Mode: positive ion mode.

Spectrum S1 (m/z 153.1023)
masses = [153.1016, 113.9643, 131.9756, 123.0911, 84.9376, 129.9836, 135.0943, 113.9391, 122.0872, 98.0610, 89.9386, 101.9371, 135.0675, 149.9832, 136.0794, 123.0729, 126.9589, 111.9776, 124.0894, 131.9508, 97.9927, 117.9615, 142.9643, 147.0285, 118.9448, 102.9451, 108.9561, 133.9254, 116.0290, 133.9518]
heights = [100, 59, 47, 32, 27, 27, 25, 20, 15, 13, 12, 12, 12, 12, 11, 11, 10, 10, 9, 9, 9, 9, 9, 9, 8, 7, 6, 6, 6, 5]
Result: Tentative composition C8H13N2O+. Some main peaks are unassigned, so the spectrum may be mixed. It comes off at 10.4 min.

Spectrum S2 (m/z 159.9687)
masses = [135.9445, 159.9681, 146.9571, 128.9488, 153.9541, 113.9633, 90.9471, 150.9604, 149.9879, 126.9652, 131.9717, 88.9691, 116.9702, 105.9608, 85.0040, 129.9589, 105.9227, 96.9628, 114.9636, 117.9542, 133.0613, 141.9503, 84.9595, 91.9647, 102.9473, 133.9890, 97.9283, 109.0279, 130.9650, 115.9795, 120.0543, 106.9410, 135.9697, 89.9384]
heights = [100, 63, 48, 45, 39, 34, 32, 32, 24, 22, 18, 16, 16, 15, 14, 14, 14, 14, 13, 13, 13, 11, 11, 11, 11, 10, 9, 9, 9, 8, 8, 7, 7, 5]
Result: Likely inorganic or metal-containing ion. This scan alone may not settle the call. It comes off at 10.7 min.

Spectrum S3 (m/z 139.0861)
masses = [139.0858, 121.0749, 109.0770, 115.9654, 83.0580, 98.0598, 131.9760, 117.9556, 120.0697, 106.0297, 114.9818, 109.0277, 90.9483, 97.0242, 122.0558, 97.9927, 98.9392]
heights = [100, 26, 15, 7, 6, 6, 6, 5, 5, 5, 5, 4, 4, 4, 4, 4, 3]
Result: Likely formula C7H10N2O ([M+H]+, ion C7H11N2O+). It comes off at 11.0 min.

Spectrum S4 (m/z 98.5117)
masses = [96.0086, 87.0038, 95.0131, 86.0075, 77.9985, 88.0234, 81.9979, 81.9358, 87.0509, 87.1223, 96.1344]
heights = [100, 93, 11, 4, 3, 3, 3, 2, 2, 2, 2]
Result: No confident formula. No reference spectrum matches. It comes off at 10.6 min.

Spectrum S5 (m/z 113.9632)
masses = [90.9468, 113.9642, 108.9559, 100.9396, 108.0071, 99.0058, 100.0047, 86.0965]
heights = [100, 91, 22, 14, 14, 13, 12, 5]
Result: Likely inorganic or metal-containing ion. It comes off at 11.1 min.

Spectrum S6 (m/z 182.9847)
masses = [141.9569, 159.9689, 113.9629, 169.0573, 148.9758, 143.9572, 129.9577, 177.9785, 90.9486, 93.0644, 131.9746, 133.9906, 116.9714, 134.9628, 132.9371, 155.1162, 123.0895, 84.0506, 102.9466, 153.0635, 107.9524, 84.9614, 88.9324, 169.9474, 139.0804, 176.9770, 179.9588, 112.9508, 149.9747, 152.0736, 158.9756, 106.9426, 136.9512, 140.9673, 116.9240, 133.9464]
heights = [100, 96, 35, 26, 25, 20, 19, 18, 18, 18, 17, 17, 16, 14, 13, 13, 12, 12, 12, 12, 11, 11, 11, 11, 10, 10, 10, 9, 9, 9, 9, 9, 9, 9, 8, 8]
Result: Likely inorganic or metal-containing ion. This scan alone may not settle the call. It comes off at 11.4 min.

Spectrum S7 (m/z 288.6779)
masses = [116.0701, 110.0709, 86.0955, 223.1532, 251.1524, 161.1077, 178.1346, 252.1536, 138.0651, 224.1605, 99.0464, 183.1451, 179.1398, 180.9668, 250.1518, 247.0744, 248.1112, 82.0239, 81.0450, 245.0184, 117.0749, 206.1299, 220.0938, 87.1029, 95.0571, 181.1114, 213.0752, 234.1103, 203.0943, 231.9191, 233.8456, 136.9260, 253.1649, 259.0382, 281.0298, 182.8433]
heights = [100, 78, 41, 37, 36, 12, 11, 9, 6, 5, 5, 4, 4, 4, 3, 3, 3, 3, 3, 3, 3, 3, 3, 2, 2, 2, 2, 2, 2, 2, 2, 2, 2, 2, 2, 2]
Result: Low-mass fragments fit 86.0955 C5H12N+. Possible markers: 86.0955 (leucine or isoleucine immonium). No confident formula. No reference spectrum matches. It comes off at 11.2 min.

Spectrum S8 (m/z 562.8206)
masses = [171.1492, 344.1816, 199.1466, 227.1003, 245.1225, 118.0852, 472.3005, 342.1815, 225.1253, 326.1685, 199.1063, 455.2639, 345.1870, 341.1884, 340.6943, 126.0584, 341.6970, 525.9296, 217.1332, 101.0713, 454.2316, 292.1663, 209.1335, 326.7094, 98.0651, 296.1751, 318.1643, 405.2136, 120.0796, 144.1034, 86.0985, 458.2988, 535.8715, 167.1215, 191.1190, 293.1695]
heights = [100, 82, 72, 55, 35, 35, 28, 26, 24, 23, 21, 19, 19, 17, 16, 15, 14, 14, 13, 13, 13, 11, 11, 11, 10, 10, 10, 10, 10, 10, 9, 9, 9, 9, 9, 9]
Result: Low-mass fragments fit 118.0852 C5H12NO2+, 101.0713 C4H9N2O+. No confident formula. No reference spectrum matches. It comes off at 11.3 min.

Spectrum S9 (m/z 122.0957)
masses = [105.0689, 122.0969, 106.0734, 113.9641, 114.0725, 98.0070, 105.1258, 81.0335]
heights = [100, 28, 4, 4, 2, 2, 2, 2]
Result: The ion is C8H12N+. Likely class: Benzene and substituted derivatives. This scan alone may not settle the call. It comes off at 11.3 min.
Peak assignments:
  105.0689 C8H9+ loss of NH3
  122.0969 precursor

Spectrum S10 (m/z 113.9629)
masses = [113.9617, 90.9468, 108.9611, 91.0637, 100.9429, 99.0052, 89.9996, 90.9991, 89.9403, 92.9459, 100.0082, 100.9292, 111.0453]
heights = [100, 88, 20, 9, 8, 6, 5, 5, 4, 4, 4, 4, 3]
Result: Likely inorganic or metal-containing ion. It comes off at 10.6 min.

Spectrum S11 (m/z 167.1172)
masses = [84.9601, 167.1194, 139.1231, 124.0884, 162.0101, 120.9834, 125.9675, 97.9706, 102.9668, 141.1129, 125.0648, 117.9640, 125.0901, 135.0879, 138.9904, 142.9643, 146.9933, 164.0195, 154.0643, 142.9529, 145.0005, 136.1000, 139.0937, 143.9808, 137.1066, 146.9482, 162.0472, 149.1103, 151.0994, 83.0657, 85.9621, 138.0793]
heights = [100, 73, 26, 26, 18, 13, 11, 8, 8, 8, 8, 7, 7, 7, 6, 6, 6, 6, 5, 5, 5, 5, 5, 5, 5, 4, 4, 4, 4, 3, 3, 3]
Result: Precursor loses CO to 139.1231. Low-mass fragments fit 139.1231 C8H15N2+. No confident formula. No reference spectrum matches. It comes off at 10.7 min.

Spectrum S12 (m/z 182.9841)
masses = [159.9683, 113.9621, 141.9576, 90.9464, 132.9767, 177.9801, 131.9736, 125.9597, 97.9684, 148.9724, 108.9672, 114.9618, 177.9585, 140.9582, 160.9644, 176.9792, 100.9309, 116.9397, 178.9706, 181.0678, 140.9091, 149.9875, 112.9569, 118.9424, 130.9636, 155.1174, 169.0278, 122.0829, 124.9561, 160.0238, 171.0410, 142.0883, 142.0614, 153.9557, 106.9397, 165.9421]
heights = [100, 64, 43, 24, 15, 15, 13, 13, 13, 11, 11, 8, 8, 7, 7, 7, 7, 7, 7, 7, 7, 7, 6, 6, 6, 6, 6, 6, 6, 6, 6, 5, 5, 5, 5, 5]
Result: Likely inorganic or metal-containing ion. It comes off at 10.8 min.

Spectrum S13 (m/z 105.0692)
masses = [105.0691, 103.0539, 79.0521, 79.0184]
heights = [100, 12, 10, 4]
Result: The ion is C8H9+. This scan alone may not settle the call. It comes off at 10.6 min.

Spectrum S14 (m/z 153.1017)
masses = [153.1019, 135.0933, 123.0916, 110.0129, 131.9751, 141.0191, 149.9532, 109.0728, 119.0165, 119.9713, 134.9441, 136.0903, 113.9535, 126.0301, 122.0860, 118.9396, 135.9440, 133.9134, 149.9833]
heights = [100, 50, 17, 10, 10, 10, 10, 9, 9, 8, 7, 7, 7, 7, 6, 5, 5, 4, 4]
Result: The ion is C8H13N2O+. This scan alone may not settle the call. It comes off at 11.2 min.

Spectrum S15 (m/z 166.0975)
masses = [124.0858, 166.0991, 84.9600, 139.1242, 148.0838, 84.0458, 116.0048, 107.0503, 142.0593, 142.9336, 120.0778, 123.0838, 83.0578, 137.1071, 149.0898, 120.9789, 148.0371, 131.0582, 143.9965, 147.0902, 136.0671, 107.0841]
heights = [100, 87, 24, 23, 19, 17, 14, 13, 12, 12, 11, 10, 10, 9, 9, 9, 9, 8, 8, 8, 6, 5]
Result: Precursor loses C2H2O to 124.0858. Low-mass fragments fit 84.0458 C4H6NO+. Possible markers: 84.0458 (glutamate or glutamine fragment). Formula candidates: C8H12N3O+ (24% of fragment height). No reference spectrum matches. It comes off at 11.3 min.

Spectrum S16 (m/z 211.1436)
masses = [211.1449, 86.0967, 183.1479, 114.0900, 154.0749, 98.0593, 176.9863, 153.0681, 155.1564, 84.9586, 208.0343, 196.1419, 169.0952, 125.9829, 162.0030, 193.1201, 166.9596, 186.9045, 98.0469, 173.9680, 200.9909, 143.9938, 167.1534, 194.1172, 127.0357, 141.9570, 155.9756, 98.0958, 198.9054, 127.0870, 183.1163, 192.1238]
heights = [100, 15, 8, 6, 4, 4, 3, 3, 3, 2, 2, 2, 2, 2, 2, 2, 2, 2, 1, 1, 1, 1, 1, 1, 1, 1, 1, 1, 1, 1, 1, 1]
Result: [M+H]+ of C11H18N2O2; a weak lead is Cyclo(proline-leucine), CC(C)CC1NC(=O)C2CCCN2C1=O or something close to it. Likely class: Carboxylic acids and derivatives. It comes off at 10.9 min.
Chance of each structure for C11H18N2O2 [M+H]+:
  0.57 Cyclo(proline-leucine), CC(C)CC1NC(=O)C2CCCN2C1=O
  0.08 CCCCC1NC(=O)C2CCCN2C1=O
  0.35 something else
Peak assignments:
  86.0967 C5H12N+
  98.0593 C5H8NO+
  98.0958 C6H12N+
  114.0900 C6H12NO+ loss of C5H7NO
  127.0870 C6H11N2O+ loss of C5H8O
  167.1534 C10H19N2+ loss of CO2
  169.0952 C8H13N2O2+ loss of C3H6
  183.1479 C10H19N2O+ loss of CO
  194.1172 C11H16NO2+ loss of NH3
  211.1449 precursor

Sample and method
Study organism: Escherichia coli
Mass spectrometer: maXis 4G
Extract: solid-phase extraction, methanol eluate
Material: culture supernatant
Medium: tryptic soy broth
Dataset: AMG Bloom Attack
Keywords: bacteria, cultures, bloom
Accession: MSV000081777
